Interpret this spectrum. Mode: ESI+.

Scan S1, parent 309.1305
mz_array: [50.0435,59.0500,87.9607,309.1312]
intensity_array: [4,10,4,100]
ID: Tentative composition C14H22NaO6+. A better scan would help confirm this. tR 4.5 min.
Fragment ions: 59.0500 C3H7O+ | 309.1312 precursor

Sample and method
Source: Mus musculus
Acquired on: Q Exactive Plus
This injection: extract: methanol-water then dichloromethane-methanol; method: C8 reverse phase, positive polarity, ddMS2, Q Exactive Plus; treatment: influenza A virus infection; material: lung tissue; latitude and longitude as deposited: 35.19 N, 97.44 W; health: influenza
Title: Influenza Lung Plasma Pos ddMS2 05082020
